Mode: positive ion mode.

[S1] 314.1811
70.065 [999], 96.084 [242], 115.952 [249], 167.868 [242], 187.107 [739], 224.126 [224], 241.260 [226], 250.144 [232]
C13H24N5O4+; most likely C13H23N5O4 as [M+H]+. No structure assigned. This scan alone may not settle the call. Confidence 0.92. Elutes at 594 s. CE 35.
Assigned peaks: 70.065 C4H8N+ | 187.107 C8H15N2O3+ loss of C5H9N3O

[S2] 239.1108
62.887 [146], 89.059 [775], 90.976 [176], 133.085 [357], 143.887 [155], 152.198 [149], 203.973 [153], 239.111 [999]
No formula scored well. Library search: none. The spectrum may be mixed. Elutes at 593 s. CE 35.

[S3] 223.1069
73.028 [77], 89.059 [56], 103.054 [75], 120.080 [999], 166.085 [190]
Tentatively Glycyl-phenylalanine, NCC(=O)NC(Cc1ccccc1)C(=O)O or a related isomer (C11H14N2O3, [M+H]+). Likely class: Carboxylic acids and derivatives. Confidence 0.58. Elutes at 531 s. CE 35.
Chance of each structure for C11H14N2O3 [M+H]+: 0.58 Glycyl-phenylalanine, NCC(=O)NC(Cc1ccccc1)C(=O)O | 0.42 something else
Assigned peaks: 73.028 C3H5O2+ loss of C8H10N2O | 103.054 C8H7+ loss of C3H8N2O3 | 120.080 C8H10N+ loss of C3H5NO3 | 166.085 C9H12NO2+ loss of C2H3NO

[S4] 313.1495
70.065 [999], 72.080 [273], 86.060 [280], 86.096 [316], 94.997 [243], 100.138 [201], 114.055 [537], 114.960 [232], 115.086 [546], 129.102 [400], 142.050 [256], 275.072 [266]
C13H21N4O5+; most likely C13H20N4O5 as [M+H]+. No structure assigned. Confidence 0.75. Elutes at 415 s. CE 35.
Assigned peaks: 70.065 C4H8N+ | 72.080 C4H10N+ | 86.060 C4H8NO+ | 86.096 C5H12N+ | 94.997 CH3O5+ | 114.055 C5H8NO2+ loss of C8H13N3O3 | 115.086 C5H11N2O+ loss of C8H10N2O4 | 129.102 C6H13N2O+ loss of C7H8N2O4 | 142.050 C6H8NO3+ loss of C7H13N3O2

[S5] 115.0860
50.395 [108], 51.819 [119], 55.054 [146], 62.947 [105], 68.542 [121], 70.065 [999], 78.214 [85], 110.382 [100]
Composition C5H11N2O+; not identified further. Likely class: Carboxylic acids and derivatives. Possibly formed in the source. Confidence 1.00. Elutes at 578 s. CE 35.
Assigned peaks: 55.054 C4H7+ loss of CH4N2O | 70.065 C4H8N+ loss of CH3NO

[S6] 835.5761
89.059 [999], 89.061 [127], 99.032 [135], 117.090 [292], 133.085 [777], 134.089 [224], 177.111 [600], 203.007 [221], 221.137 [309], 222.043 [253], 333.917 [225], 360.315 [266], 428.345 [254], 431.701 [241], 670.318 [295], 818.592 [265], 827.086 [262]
No formula scored well. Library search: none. Elutes at 333 s. CE 35.

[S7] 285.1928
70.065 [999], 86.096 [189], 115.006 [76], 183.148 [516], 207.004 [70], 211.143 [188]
No formula scored well. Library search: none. Elutes at 456 s. CE 35.

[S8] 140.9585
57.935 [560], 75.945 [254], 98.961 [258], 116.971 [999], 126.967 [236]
Likely inorganic or metal-containing ion. Confidence 0.65. Elutes at 419 s. CE 35.

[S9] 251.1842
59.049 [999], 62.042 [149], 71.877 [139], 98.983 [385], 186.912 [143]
[M+H]+ of C12H26O5; best candidate, uncertain: Tetrapropylene glycol, CC(O)COC(C)COC(C)COC(C)CO. This scan alone may not settle the call. Confidence 0.64. Elutes at 522 s. CE 35.
Chance of each structure for C12H26O5 [M+H]+: 0.64 Tetrapropylene glycol, CC(O)COC(C)COC(C)COC(C)CO | 0.04 CC(O)COC(C)COCC(C)OCC(C)O | 0.32 something else
Assigned peaks: 59.049 C3H7O+ loss of C9H20O4

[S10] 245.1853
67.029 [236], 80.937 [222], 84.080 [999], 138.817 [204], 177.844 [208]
Tentative composition C12H25N2O3+. Likely class: Carboxylic acids and derivatives. Confidence 0.83. Elutes at 484 s. CE 35.
Chance of each structure for C12H24N2O3 [M+H]+: 0.37 2-amino-6-(hexanoylamino)hexanoic acid, CCCCCC(=O)NCCCCC(N)C(=O)O | 0.10 6-amino-2-(hexanoylamino)hexanoic acid, CCCCCC(=O)NC(CCCCN)C(=O)O | 0.53 something else
Assigned peaks: 67.029 C3H3N2+ loss of C9H22O3 | 84.080 C5H10N+ loss of C7H15NO3

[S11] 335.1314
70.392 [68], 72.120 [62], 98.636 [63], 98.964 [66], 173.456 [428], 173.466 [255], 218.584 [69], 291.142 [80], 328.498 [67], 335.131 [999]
Composition C13H20N4NaO5+; not identified further. This scan alone may not settle the call. Elutes at 361 s. CE 35.

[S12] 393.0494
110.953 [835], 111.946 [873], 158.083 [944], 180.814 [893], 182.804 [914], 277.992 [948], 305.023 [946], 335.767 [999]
Likely inorganic or metal-containing ion. Confidence 0.65. Elutes at 481 s. CE 35.

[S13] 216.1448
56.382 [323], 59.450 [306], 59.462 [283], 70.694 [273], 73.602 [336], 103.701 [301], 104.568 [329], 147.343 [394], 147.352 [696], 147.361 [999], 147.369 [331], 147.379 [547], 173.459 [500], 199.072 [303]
Tentative composition C8H18N5O2+. This scan alone may not settle the call. Much of the strong signal is not assigned to this ion. Elutes at 542 s. CE 35.

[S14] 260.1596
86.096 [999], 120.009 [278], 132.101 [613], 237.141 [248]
Tentative composition C11H22N3O4+. Likely class: Carboxylic acids and derivatives. Confidence 0.84. Elutes at 530 s. CE 35.
Assigned peaks: 86.096 C5H12N+ loss of C6H10N2O4 | 132.101 C6H14NO2+ loss of C5H8N2O2

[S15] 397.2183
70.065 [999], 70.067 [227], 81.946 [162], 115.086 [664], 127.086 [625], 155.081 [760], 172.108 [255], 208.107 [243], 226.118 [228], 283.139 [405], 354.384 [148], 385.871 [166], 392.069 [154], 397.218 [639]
C17H29N6O5+; most likely C17H28N6O5 as [M+H]+. No structure assigned. Confidence 0.79. Elutes at 580 s. CE 35.
Chance of each structure for C17H28N6O5 [M+H]+: 0.16 NCC(=O)N1CCCC1C(=O)NC(CCC(N)=O)C(=O)N1CCCC1C(N)=O (in silico) | 0.09 CC(NC(=O)C1CCCN1C(=O)CN)C(=O)NCC(=O)N1CCCC1C(N)=O | 0.75 something else
Assigned peaks: 70.065 C4H8N+ | 115.086 C5H11N2O+ | 127.086 C6H11N2O+ | 155.081 C7H11N2O2+ | 172.108 C7H14N3O2+ | 208.107 C10H14N3O2+ loss of C7H15N3O3 | 226.118 C10H16N3O3+ loss of C7H13N3O2 | 283.139 C12H19N4O4+ loss of C5H10N2O | 397.218 C17H29N6O5+ precursor

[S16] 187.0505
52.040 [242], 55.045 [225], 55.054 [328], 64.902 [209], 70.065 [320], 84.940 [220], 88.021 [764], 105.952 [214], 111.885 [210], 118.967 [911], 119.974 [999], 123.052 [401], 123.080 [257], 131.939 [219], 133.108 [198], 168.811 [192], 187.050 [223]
No formula scored well. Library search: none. The spectrum may be mixed. Elutes at 593 s. CE 35.

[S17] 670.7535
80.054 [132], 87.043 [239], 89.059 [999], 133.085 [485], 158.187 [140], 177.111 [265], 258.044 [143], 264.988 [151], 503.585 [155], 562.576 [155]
No formula scored well. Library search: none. Elutes at 444 s. CE 35.

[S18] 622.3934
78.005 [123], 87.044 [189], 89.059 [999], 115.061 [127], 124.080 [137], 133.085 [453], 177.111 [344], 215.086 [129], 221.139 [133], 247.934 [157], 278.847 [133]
No formula scored well. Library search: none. Elutes at 331 s. CE 35.

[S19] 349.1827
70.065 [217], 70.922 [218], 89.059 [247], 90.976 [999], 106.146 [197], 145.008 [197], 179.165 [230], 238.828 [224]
No formula scored well. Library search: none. The spectrum may be mixed. Elutes at 590 s. CE 35.

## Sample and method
Species: Homo sapiens
Acquired on: Obitrap ID-X Tribrid
Decomposition stage: Fresh
Clinical group: deceased body donor
Material: tibial bone
Method: HILIC, positive ESI, metabolomics
Time: 2-10 days (fresh, pre-placement)
Title: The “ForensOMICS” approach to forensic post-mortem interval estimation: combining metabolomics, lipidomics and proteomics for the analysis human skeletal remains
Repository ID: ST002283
